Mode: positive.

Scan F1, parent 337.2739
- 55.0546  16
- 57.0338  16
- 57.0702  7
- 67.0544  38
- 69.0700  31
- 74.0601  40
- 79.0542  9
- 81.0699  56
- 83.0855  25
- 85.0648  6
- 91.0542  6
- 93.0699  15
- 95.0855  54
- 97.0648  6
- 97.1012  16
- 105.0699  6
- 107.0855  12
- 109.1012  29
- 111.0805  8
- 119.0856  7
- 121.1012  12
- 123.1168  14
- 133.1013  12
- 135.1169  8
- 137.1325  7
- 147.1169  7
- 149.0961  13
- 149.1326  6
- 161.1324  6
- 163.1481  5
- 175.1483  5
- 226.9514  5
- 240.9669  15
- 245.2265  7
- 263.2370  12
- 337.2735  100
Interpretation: Assigned ions: 95.0855 C7H11+, 81.0699 C6H9+, 69.0700 C5H9+, 67.0544 C5H7+. Tentatively the lipid MG 18:2 (C21H38O4, [M+H-H2O]+). It comes off at 7.7 min.

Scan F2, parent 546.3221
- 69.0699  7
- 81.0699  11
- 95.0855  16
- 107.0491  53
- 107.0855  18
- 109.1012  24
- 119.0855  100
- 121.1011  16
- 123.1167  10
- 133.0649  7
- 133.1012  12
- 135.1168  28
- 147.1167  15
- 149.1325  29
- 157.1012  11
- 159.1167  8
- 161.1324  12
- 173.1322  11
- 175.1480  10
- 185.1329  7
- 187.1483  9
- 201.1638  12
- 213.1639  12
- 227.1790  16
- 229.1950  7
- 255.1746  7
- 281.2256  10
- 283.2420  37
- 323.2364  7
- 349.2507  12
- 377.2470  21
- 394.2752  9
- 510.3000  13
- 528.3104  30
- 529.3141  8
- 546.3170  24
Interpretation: Mass differences fit 2 H2O to 510.3000. Fragment formulas: 528.3104 C34H42NO4+, 283.2420 C21H31+, 119.0855 C9H11+, 107.0491 C7H7O+. C34H44NO5+; most likely C34H43NO5 as [M+H]+. No structure assigned. It comes off at 7.6 min.

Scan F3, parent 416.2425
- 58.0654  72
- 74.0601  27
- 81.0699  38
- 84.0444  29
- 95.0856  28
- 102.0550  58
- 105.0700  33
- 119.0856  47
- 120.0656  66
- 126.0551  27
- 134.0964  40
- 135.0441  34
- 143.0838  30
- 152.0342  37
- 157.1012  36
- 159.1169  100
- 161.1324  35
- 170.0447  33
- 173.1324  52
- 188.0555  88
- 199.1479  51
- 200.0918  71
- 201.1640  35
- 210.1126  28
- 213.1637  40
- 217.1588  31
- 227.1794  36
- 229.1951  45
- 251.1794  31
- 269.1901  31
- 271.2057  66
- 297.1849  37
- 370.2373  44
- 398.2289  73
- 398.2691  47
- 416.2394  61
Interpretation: Mass differences fit CH2O2 to 370.2373, C8H13NO5 to 213.1637. By mass alone: 159.1169 C12H15+, 120.0656 C4H10NO3+, 58.0654 C3H8N+. No formula scored well. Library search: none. It comes off at 7.5 min.

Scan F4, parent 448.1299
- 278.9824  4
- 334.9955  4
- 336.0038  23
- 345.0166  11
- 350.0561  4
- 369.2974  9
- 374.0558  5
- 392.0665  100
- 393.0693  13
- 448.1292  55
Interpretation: Likely metal adduct ion. It comes off at 7.3 min.

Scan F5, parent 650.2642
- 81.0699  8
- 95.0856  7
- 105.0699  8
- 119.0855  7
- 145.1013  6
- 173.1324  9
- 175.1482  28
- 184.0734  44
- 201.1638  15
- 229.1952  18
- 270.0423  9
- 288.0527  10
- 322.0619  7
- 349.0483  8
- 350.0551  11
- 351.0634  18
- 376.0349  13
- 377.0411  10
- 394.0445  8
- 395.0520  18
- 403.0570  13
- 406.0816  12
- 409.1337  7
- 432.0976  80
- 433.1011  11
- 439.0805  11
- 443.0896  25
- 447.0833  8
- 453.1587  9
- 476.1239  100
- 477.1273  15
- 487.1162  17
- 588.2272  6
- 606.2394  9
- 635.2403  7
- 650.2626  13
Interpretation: By mass alone: 173.1324 C13H17+, 105.0699 C8H9+, 81.0699 C6H9+. No formula scored well. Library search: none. It comes off at 7.7 min.

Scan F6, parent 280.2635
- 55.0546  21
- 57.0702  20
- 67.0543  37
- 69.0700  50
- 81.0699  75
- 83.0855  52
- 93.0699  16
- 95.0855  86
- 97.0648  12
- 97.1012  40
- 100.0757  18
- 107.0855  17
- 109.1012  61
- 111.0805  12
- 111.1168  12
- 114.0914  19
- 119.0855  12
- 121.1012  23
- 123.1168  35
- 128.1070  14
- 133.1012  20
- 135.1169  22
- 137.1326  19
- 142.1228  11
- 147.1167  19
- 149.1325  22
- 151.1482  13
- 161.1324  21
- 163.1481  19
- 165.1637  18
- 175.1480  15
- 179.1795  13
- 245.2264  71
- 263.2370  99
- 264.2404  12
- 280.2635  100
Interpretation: Mass differences fit NH3 to 263.2370, H2O + NH3 to 245.2264. Fragments: 263.2370 C18H31O+, 245.2264 C18H29+, 95.0855 C7H11+, 81.0699 C6H9+. Tentatively the lipid FA 18:2 amide (C18H33NO, [M+H]+). It comes off at 7.4 min.

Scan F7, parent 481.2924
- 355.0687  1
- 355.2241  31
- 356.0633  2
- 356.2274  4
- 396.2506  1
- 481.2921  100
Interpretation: C28H42NaO5+; most likely C28H42O5 as [M+Na]+. No structure assigned. It comes off at 7.7 min.
Candidates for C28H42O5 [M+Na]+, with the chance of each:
  Chaxine B, CC(C)C(C)C=CC(C)C1CCC2C(=CC(=O)OC3(C)CCC(O)CC3=O)C(=O)CCC21C: 0.30
  CC(C)C(C)C=CC(C)C1CCC2C(=CC(=O)OC3CCC(C)(O)C(=O)C3)C(=O)CCC21C: 0.05
  not listed: 0.65

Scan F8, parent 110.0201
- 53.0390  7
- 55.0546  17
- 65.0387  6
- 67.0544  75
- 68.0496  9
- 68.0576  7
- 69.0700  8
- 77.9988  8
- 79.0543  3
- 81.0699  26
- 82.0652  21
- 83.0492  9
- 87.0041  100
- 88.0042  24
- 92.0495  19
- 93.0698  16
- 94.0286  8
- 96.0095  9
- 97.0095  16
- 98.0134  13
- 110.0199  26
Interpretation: Likely magnesium adduct ion: MgC2H4N3O+. A better scan would help confirm this. It comes off at 7.7 min.

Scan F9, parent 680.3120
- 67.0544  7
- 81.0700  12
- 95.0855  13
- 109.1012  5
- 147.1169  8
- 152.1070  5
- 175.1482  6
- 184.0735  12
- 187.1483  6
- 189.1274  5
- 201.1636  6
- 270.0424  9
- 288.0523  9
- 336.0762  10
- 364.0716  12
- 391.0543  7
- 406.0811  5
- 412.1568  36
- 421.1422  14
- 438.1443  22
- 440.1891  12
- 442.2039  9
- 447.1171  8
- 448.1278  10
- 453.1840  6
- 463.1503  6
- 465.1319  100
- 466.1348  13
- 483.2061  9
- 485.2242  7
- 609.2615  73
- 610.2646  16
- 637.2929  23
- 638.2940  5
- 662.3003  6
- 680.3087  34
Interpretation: By mass alone: 147.1169 C11H15+, 95.0855 C7H11+, 81.0700 C6H9+. No formula scored well. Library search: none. It comes off at 7.5 min.

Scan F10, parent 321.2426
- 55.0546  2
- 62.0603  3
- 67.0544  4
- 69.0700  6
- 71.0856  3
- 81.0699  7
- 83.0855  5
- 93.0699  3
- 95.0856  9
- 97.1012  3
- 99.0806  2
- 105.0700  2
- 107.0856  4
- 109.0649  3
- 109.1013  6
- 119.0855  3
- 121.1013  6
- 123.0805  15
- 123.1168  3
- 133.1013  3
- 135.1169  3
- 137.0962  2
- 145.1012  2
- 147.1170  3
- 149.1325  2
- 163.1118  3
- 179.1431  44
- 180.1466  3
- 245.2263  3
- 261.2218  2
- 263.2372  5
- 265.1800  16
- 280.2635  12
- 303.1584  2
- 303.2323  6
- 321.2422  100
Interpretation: Mass differences fit H2O to 303.2323, C4H8 to 265.1800. Tentatively the lipid FA 20:4;O (C20H32O3, [M+H]+). It comes off at 7.6 min.

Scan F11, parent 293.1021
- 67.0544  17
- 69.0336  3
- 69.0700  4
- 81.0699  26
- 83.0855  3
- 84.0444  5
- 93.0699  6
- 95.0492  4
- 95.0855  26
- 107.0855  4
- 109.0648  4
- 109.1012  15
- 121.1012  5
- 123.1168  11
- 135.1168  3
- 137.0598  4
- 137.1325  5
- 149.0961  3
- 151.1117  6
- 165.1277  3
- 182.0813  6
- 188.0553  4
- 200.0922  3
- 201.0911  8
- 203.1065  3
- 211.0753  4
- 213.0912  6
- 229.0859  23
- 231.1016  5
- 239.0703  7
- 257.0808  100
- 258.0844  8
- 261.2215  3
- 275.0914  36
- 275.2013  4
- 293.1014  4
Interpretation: Mass differences fit H2O to 275.0914, 2 H2O to 257.0808, CH2O2 + H2O to 229.0859. [M+H]+ of C15H16O6; a weak lead is Altenuene, COc1cc(O)c2c(c1)C1=CC(O)C(O)CC1(C)OC2=O or something close to it. It comes off at 7.4 min.
Candidates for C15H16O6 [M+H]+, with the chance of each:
  Altenuene, COc1cc(O)c2c(c1)C1=CC(O)C(O)CC1(C)OC2=O: 0.32
  not listed: 0.68

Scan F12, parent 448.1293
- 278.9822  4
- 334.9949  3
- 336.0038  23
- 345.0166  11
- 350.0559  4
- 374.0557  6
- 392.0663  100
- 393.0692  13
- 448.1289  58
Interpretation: Likely metal adduct ion. It comes off at 7.5 min.

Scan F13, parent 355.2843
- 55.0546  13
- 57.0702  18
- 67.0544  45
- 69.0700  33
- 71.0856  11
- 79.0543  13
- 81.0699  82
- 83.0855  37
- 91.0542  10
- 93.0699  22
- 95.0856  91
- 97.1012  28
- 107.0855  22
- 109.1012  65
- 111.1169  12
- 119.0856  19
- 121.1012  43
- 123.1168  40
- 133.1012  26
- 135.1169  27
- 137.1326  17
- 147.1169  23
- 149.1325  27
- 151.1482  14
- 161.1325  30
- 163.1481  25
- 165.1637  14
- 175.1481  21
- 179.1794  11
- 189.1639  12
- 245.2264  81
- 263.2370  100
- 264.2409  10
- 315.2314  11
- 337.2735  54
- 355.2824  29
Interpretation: Mass differences fit H2O to 337.2735. C21H39O4+; most likely C21H38O4 as [M+H]+. No structure assigned. It comes off at 7.7 min.

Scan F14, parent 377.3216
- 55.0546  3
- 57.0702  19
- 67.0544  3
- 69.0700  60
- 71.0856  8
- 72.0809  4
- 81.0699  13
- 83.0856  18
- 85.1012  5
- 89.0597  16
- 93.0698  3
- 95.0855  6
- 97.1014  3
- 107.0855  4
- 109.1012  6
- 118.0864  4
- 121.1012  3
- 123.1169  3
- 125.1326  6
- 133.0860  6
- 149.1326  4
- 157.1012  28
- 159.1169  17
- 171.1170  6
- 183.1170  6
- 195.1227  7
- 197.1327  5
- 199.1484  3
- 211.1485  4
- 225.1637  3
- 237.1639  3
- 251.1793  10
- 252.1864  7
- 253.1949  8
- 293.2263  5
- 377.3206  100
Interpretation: C28H41+; most likely C28H44O2 as [M+H-2H2O]+. No structure assigned. It comes off at 7.5 min.
Candidates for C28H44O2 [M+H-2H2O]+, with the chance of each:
  5,6-Epoxyergosterol, CC(C)C(C)C=CC(C)C1CCC2C3=CC4OC45CC(O)CCC5(C)C3CCC21C: 0.20
  CC(C)C(C)C=CC(C)C1CCC2C3=CCC4(O)CC(O)CCC4(C)C3=CCC21C (in silico): 0.04
  CC(C)C(C)C=CC(C)C1CCC2C3=CC(O)C4=CC(O)CCC4(C)C3CCC21C (in silico): 0.04
  not listed: 0.72

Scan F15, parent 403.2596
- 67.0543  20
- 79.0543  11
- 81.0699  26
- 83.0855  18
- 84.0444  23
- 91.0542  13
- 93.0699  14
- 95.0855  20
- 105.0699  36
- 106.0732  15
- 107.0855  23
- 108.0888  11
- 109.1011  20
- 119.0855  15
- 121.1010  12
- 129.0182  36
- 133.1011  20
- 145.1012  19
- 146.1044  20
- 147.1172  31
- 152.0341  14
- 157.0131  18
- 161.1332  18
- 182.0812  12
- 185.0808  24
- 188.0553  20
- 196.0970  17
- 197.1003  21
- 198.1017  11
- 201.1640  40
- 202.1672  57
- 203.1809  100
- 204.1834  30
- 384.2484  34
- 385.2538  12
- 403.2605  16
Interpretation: Ion formula probably C23H35N2O4+. Another ion of the same compound would help confirm this. It comes off at 7.5 min.

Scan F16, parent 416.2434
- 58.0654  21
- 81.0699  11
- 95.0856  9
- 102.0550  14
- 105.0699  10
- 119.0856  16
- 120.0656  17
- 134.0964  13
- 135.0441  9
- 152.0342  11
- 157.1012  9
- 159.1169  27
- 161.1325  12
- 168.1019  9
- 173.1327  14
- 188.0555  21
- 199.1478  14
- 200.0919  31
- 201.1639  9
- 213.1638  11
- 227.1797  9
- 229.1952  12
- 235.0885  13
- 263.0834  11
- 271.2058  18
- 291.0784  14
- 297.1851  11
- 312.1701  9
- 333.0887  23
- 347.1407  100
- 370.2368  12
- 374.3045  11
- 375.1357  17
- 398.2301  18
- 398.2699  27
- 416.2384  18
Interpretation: Mass differences fit C8H13NO5 to 213.1638. C24H34NO5+; most likely C24H33NO5 as [M+H]+. No structure assigned. It comes off at 7.7 min.

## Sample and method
Sample origin: Alternaria
MS platform: Q Exactive
Material: fungal culture extract
Method: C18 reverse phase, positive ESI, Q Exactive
Time: 3 weeks
Extract: ethyl acetate
Project: Chemical and Genetic Fungal Diversity
Tags: LCMS, ALTERNARIA
MassIVE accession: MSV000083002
